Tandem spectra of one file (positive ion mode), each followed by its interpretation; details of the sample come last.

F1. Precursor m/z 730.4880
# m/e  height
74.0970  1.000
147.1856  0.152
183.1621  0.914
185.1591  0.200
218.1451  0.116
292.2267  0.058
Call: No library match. Candidate ion formulas, none certain: C42H68NO9+ 0.46. By mass alone: 74.0970 C4H12N+. Retention 11.0 min.

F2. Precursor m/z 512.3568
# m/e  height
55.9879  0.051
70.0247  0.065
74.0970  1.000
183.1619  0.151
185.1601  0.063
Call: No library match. Candidate ion formulas, none certain: C28H50NO7+ 0.14. By mass alone: 74.0970 C4H12N+. Retention 11.0 min.

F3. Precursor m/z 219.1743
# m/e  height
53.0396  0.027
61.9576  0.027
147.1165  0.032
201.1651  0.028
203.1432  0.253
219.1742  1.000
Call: C15H23O+; most likely C15H22O as [M+H]+. No structure assigned. Confidence 0.70. Retention 11.1 min.
Chance of each structure for C15H22O [M+H]+: 2,2,3,4,5,6,7-heptamethyl-4H-1-benzofuran, CC1=C2OC(C)(C)C(C)=C2C(C)C(C)=C1C, p=7%; 9-methylpentacyclo[7.3.1.14,12.02,7.06,11]tetradecan-4-ol, CC12CC3C4CC5(O)CC3C(C1)C(C5)C4C2, p=6%; C=C1CC(O)(C(=C)C)CCC2=C(C)CCC12, p=5%; 2-[1-methyl-2,4-bis(prop-1-en-2-yl)cyclohexyl]ethenone, C=C(C)C1CCC(C)(C=C=O)C(C(=C)C)C1, p=3%; none of these, p=79%
Peak formulas, by exact mass: 219.1742 C15H23O+ (precursor); 203.1432 C14H19O+; 147.1165 C11H15+; 53.0396 C4H5+

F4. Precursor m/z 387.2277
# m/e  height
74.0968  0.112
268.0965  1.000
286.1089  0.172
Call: Ion formula probably C22H31N2O4+. Much of the strong signal is not assigned to this ion. Retention 11.2 min.

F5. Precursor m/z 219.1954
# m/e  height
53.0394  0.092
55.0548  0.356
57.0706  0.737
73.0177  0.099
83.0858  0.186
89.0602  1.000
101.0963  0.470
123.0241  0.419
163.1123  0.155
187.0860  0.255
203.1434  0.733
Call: C12H27O3+; most likely C12H26O3 as [M+H]+. No structure assigned. Confidence 0.84. Retention 11.2 min.
Chance of each structure for C12H26O3 [M+H]+: 1-[2-(2-butoxyethoxy)ethoxy]butane, CCCCOCCOCCOCCCC, p=36%; none of these, p=64%
Peak formulas, by exact mass: 101.0963 C6H13O+; 83.0858 C6H11+; 57.0706 C4H9+; 55.0548 C4H7+; 53.0394 C4H5+

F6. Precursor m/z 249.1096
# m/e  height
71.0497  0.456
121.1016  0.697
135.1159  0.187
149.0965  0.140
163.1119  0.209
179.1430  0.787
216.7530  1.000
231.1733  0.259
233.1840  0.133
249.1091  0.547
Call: Ion formula C12H18NaO4+; adduct and structure open. This ion alone may not settle the call. Retention 11.2 min.

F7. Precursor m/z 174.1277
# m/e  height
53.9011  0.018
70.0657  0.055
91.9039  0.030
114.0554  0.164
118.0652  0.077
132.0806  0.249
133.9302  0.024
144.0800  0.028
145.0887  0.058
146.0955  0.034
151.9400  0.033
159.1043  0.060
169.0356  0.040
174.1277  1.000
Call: Likely 2,2,4-Trimethyl-1,2-dihydroquinoline, CC1=CC(C)(C)Nc2ccccc21 (C12H15N, [M+H]+). A better scan would help confirm this. Confidence 0.81. Retention 11.3 min.
Chance of each structure for C12H15N [M+H]+: 2,2,4-Trimethyl-1,2-dihydroquinoline, CC1=CC(C)(C)Nc2ccccc21, p=81%; none of these, p=19%
Peak formulas, by exact mass: 174.1277 C12H16N+ (precursor); 159.1043 C11H13N+•; 145.0887 C10H11N+•; 144.0800 C10H10N+; 132.0806 C9H10N+; 118.0652 C8H8N+; 70.0657 C4H8N+

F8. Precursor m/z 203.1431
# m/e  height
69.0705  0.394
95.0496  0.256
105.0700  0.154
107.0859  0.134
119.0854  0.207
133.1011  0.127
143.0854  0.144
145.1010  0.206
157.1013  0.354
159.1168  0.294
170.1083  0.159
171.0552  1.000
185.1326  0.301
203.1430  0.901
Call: Ion formula C14H19O+; adduct and structure open. Confidence 1.00. Retention 11.4 min.
Peak formulas, by exact mass: 203.1430 C14H19O+ (precursor); 185.1326 C14H17+; 170.1083 C13H14+•; 159.1168 C12H15+; 157.1013 C12H13+; 145.1010 C11H13+; 143.0854 C11H11+; 133.1011 C10H13+; 119.0854 C9H11+; 107.0859 C8H11+; 105.0700 C8H9+; 95.0496 C6H7O+; 69.0705 C5H9+

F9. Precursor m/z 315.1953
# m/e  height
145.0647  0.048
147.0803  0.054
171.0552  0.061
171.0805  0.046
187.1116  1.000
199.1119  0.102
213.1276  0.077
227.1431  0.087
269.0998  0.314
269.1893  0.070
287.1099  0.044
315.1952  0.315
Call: [M+H]+ of C20H26O3; best candidate, uncertain: CC(C)c1ccc2c(c1)C(=O)CC1C(C)(C(=O)O)CCCC21C. Class: Prenol lipids. Confidence 0.66. Retention 11.5 min.
Chance of each structure for C20H26O3 [M+H]+: CC(C)c1ccc2c(c1)C(=O)CC1C(C)(C(=O)O)CCCC21C, p=66%; CC(C)c1ccc2c(c1)C(=O)CC1C(C)(C)CCCC21C(=O)O, p=6%; CC(C)c1ccc2c(c1)C(=O)CC1C(C)(OC=O)CCCC21C, p=5%; CC(C)c1ccc2c(c1)CC(=O)C1C(C)(C(=O)O)CCCC21C, p=4%; CC(C)c1ccc2c(c1)C(=O)CC1(C)C(C(=O)O)CCCC21C, p=4%; none of these, p=15%
Peak formulas, by exact mass: 315.1952 C20H27O3+ (precursor); 227.1431 C16H19O+; 213.1276 C15H17O+; 199.1119 C14H15O+; 187.1116 C13H15O+; 171.0805 C12H11O+; 147.0803 C10H11O+; 145.0647 C10H9O+

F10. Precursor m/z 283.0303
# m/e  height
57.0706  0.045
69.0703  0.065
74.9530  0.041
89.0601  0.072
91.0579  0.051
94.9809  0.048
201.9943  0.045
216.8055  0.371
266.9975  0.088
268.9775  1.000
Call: Reads as inorganic or metal-containing ion. A better scan would help confirm this. Confidence 0.78. Retention 11.5 min.

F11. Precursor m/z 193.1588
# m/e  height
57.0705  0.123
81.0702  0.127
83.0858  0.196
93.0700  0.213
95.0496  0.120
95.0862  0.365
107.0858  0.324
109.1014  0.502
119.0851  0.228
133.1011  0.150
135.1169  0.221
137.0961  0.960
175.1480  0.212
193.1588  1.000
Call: C13H21O+; most likely C13H20O as [M+H]+. No structure assigned. Confidence 0.79. Retention 11.5 min.
Chance of each structure for C13H20O [M+H]+: beta-ionone, CC(=O)C=CC1=C(C)CCCC1(C)C, p=29%; 2-methyl-3-(2,6,6-trimethylcyclohex-2-en-1-yl)prop-2-enal, CC(C=O)=CC1C(C)=CCCC1(C)C, p=4%; 3a,6-dimethyl-6a-propan-2-yl-3,4-dihydro-1H-pentalen-2-one, CC1=CCC2(C)CC(=O)CC12C(C)C, p=4%; CC(C)=C1CCC2(C)CC(=O)CC12C, p=3%; none of these, p=60%
Peak formulas, by exact mass: 193.1588 C13H21O+ (precursor); 175.1480 C13H19+; 137.0961 C9H13O+; 135.1169 C10H15+; 133.1011 C10H13+; 119.0851 C9H11+; 109.1014 C8H13+; 107.0858 C8H11+; 95.0862 C7H11+; 95.0496 C6H7O+; 93.0700 C7H9+; 83.0858 C6H11+; 81.0702 C6H9+; 57.0705 C4H9+

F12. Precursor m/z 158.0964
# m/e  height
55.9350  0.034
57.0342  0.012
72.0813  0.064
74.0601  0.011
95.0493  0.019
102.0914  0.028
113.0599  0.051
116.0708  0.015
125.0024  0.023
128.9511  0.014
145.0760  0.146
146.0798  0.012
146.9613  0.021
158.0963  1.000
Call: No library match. No formula scored well. Retention 11.6 min.

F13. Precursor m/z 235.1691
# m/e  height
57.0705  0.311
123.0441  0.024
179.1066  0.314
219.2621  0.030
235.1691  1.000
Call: Likely 3,5-Ditert-butyl-4-hydroxybenzaldehyde, CC(C)(C)c1cc(C=O)cc(C(C)(C)C)c1O (C15H22O2, [M+H]+). Confidence 0.88. Retention 11.7 min.
Chance of each structure for C15H22O2 [M+H]+: 3,5-Ditert-butyl-4-hydroxybenzaldehyde, CC(C)(C)c1cc(C=O)cc(C(C)(C)C)c1O, p=88%; 3,5-Di-tert-butylsalicylaldehyde, CC(C)(C)c1cc(C=O)c(O)c(C(C)(C)C)c1, p=6%; none of these, p=6%
Peak formulas, by exact mass: 235.1691 C15H23O2+ (precursor); 179.1066 C11H15O2+ (piece *c1cc(C=O)cc(C(C)(C)C)c1O); 123.0441 C7H7O2+; 57.0705 C4H9+ (piece *C(C)(C)C)

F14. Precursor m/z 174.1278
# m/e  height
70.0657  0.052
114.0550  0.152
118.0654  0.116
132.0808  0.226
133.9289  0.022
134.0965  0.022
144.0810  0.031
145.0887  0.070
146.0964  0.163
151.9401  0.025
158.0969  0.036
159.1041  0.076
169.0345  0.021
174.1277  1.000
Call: Likely 2,2,4-Trimethyl-1,2-dihydroquinoline, CC1=CC(C)(C)Nc2ccccc21 (C12H15N, [M+H]+). Confidence 0.73. Retention 11.7 min.
Chance of each structure for C12H15N [M+H]+: 2,2,4-Trimethyl-1,2-dihydroquinoline, CC1=CC(C)(C)Nc2ccccc21, p=73%; none of these, p=27%
Peak formulas, by exact mass: 174.1277 C12H16N+ (precursor); 159.1041 C11H13N+•; 158.0969 C11H12N+; 146.0964 C10H12N+; 145.0887 C10H11N+•; 144.0810 C10H10N+; 134.0965 C9H12N+; 132.0808 C9H10N+; 118.0654 C8H8N+; 70.0657 C4H8N+

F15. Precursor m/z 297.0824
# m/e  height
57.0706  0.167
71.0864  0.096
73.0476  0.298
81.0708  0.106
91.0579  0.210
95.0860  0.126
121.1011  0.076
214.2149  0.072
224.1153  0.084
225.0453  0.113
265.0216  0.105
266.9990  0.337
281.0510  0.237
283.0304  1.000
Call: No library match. No formula scored well. By mass alone: 95.0860 C7H11+. Retention 11.9 min.

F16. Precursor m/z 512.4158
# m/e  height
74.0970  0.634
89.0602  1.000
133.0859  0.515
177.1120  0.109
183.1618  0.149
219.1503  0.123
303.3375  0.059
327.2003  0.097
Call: Ion formula probably C26H58NO8+. Confidence 0.89. Retention 12.0 min.
Peak formulas, by exact mass: 177.1120 C8H17O4+; 133.0859 C6H13O3+; 89.0602 C4H9O2+

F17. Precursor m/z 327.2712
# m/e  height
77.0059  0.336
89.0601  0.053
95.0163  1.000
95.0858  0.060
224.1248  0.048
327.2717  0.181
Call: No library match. No formula scored well. By mass alone: 95.0858 C7H11+, 89.0601 C4H9O2+. Retention 12.0 min.

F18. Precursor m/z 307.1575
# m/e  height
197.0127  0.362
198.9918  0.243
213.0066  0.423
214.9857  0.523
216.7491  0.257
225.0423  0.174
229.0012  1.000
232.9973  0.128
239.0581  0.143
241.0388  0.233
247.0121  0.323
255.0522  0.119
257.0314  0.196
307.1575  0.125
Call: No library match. No formula scored well. Retention 12.0 min.

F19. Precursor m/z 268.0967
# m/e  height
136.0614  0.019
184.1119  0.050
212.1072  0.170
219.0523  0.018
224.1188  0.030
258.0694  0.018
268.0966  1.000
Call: Ion formula C16H14NO3+; adduct and structure open. Confidence 0.97. Retention 12.1 min.
Chance of each structure for C16H15NO4 [M+H-H2O]+: Coumarin 343, O=C(O)c1cc2cc3c4c(c2oc1=O)CCCN4CCC3, p=30%; none of these, p=70%
Peak formulas, by exact mass: 268.0966 C16H14NO3+ (precursor); 212.1072 C14H14NO+; 184.1119 C13H14N+

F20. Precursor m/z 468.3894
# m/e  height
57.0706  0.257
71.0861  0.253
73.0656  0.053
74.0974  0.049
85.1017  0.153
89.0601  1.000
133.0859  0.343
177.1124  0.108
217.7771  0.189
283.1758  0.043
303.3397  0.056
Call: Tentatively Hexaethylene glycol monododecyl ether, CCCCCCCCCCCCOCCOCCOCCOCCOCCOCCO or a related isomer (C24H50O7, [M+NH4]+). Confidence 0.55. Retention 12.1 min.
Chance of each structure for C24H50O7 [M+NH4]+: Hexaethylene glycol monododecyl ether, CCCCCCCCCCCCOCCOCCOCCOCCOCCOCCO, p=55%; none of these, p=45%
Peak formulas, by exact mass: 283.1758 C12H27O7+; 85.1017 C6H13+; 73.0656 C4H9O+; 71.0861 C5H11+; 57.0706 C4H9+

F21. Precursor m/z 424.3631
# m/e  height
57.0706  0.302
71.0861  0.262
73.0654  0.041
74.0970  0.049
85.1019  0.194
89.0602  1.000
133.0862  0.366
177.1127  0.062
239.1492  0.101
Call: Tentatively Laureth-5, CCCCCCCCCCCCOCCOCCOCCOCCOCCO or a related isomer (C22H46O6, [M+NH4]+). Confidence 0.68. Retention 12.1 min.
Chance of each structure for C22H46O6 [M+NH4]+: Laureth-5, CCCCCCCCCCCCOCCOCCOCCOCCOCCO, p=68%; CCCCCC(C)CCCCCOCCOCCOCCOCCOCCO, p=7%; CCCCCCCCC(C)CCOCCOCCOCCOCCOCCO, p=6%; CCCCCCC(C)CCCCOCCOCCOCCOCCOCCO, p=3%; none of these, p=16%
Peak formulas, by exact mass: 239.1492 C10H23O6+; 85.1019 C6H13+; 73.0654 C4H9O+; 71.0861 C5H11+; 57.0706 C4H9+

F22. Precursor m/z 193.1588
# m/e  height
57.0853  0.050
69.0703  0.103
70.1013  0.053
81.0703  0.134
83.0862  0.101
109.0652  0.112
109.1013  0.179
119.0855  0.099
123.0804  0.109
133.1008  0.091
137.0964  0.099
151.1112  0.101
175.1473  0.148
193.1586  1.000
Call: C13H21O+; most likely C13H20O as [M+H]+. No structure assigned. Confidence 0.75. Retention 12.1 min.
Chance of each structure for C13H20O [M+H]+: Damascone, CC=CC(=O)C1=C(C)CCCC1(C)C, p=18%; CC(C)=C1C(=O)C2(C)CCC1C2(C)C, p=8%; 3,3a,7,7-tetramethyl-4,5,6,7a-tetrahydroinden-1-one, CC1=CC(=O)C2C(C)(C)CCCC12C, p=3%; 4a,8,8-trimethyl-4,5,6,7-tetrahydro-3H-naphthalen-2-one, CC1(C)CCCC2(C)CCC(=O)C=C12, p=3%; none of these, p=68%
Peak formulas, by exact mass: 193.1586 C13H21O+ (precursor); 151.1112 C10H15O+; 137.0964 C9H13O+; 133.1008 C10H13+; 123.0804 C8H11O+; 119.0855 C9H11+; 109.1013 C8H13+; 109.0652 C7H9O+; 83.0862 C6H11+; 81.0703 C6H9+; 69.0703 C5H9+

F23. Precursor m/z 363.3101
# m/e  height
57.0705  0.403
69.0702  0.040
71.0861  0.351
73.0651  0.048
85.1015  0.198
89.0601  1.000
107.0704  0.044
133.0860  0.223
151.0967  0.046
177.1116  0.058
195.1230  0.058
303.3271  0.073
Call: Likely 3,6,9,12-Tetraoxatetracosan-1-ol, CCCCCCCCCCCCOCCOCCOCCOCCO or a close isomer (C20H42O5, [M+H]+). Confidence 0.89. Retention 12.2 min.
Chance of each structure for C20H42O5 [M+H]+: 3,6,9,12-Tetraoxatetracosan-1-ol, CCCCCCCCCCCCOCCOCCOCCOCCO, p=89%; none of these, p=11%
Peak formulas, by exact mass: 195.1230 C8H19O5+; 151.0967 C6H15O4+; 107.0704 C4H11O3+; 85.1015 C6H13+; 73.0651 C4H9O+; 71.0861 C5H11+; 69.0702 C5H9+; 57.0705 C4H9+

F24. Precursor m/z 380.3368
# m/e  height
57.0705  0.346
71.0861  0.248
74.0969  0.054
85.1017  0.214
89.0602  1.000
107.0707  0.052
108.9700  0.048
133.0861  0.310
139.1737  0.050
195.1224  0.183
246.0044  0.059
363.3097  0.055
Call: Likely 3,6,9,12-Tetraoxatetracosan-1-ol, CCCCCCCCCCCCOCCOCCOCCOCCO or a close isomer (C20H42O5, [M+NH4]+). Confidence 0.80. Retention 12.2 min.
Chance of each structure for C20H42O5 [M+NH4]+: 3,6,9,12-Tetraoxatetracosan-1-ol, CCCCCCCCCCCCOCCOCCOCCOCCO, p=80%; 2-[2-[2-[2-(5-methylundecoxy)ethoxy]ethoxy]ethoxy]ethanol, CCCCCCC(C)CCCCOCCOCCOCCOCCO, p=5%; none of these, p=15%
Peak formulas, by exact mass: 195.1224 C8H19O5+; 107.0707 C4H11O3+; 85.1017 C6H13+; 71.0861 C5H11+; 57.0705 C4H9+

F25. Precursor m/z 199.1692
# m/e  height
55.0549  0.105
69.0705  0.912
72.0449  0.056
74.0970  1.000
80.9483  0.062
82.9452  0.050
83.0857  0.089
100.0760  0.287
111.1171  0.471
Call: Ion formula C12H23O2+; adduct and structure open. Confidence 0.98. Retention 12.2 min.
Chance of each structure: CC(C)C(=O)OCC(C)(C)C(O)C(C)C as [M+H-H2O]+, p=12%; [(E)-6-methylhept-4-enyl] 2-methylpropanoate, CC(C)C=CCCCOC(=O)C(C)C as [M+H]+, p=3%; none of these, p=85%
Peak formulas, by exact mass: 111.1171 C8H15+; 83.0857 C6H11+; 69.0705 C5H9+; 55.0549 C4H7+

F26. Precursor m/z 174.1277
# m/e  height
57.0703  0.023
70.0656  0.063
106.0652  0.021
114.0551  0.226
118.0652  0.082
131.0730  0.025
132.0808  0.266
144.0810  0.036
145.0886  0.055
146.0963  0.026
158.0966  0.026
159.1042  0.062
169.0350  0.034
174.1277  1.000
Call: Likely 2,2,4-Trimethyl-1,2-dihydroquinoline, CC1=CC(C)(C)Nc2ccccc21 (C12H15N, [M+H]+). Confidence 0.74. Retention 12.2 min.
Chance of each structure for C12H15N [M+H]+: 2,2,4-Trimethyl-1,2-dihydroquinoline, CC1=CC(C)(C)Nc2ccccc21, p=74%; none of these, p=26%
Peak formulas, by exact mass: 174.1277 C12H16N+ (precursor); 159.1042 C11H13N+•; 158.0966 C11H12N+; 146.0963 C10H12N+; 145.0886 C10H11N+•; 144.0810 C10H10N+; 132.0808 C9H10N+; 118.0652 C8H8N+; 106.0652 C7H8N+; 70.0656 C4H8N+; 57.0703 C4H9+

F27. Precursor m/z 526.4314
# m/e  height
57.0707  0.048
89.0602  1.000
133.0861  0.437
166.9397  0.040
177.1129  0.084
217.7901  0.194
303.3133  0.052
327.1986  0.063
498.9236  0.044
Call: Tentatively CCCCCCCCCCCCCOCCOCCOCCOCCOCCOCCOCCO or a related isomer (C27H56O8, [M+NH4]+). A better scan would help confirm this. Confidence 0.65. Retention 12.3 min.
Chance of each structure for C27H56O8 [M+NH4]+: CCCCCCCCCCCCCOCCOCCOCCOCCOCCOCCOCCO, p=65%; CC(C)CCCCCCCCCCOCCOCCOCCOCCOCCOCCOCCO, p=3%; none of these, p=32%
Peak formulas, by exact mass: 57.0707 C4H9+

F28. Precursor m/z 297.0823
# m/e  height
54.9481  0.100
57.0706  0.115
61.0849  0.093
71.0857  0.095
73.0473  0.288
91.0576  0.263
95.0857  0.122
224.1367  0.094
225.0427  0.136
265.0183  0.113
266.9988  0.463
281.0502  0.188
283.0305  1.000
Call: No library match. No formula scored well. By mass alone: 95.0857 C7H11+, 71.0857 C5H11+. Retention 12.3 min.

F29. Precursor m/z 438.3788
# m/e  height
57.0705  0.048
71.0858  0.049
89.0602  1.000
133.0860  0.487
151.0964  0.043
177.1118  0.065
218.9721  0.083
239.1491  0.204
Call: C23H52NO6+; most likely C23H48O6 as [M+NH4]+. No structure assigned. Class: Organooxygen compounds. Confidence 0.89. Retention 12.3 min.
Chance of each structure for C23H48O6 [M+NH4]+: 2-[2-[2-[2-(2-tridecoxyethoxy)ethoxy]ethoxy]ethoxy]ethanol, CCCCCCCCCCCCCOCCOCCOCCOCCOCCO, p=13%; CCCCCCCCCCCC(C)OCCOCCOCCOCCOCCO (in silico), p=8%; CCCCCCCC(CCCCC)OCCOCCOCCOCCOCCO, p=3%; none of these, p=76%
Peak formulas, by exact mass: 239.1491 C10H23O6+; 151.0964 C6H15O4+; 71.0858 C5H11+; 57.0705 C4H9+

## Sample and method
Mass spectrometer: Q Exactive HF
Study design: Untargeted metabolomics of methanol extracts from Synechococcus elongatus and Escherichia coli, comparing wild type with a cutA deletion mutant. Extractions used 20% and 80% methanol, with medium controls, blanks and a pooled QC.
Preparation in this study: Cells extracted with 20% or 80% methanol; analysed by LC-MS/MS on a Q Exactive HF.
Run type: pooled QC
Title: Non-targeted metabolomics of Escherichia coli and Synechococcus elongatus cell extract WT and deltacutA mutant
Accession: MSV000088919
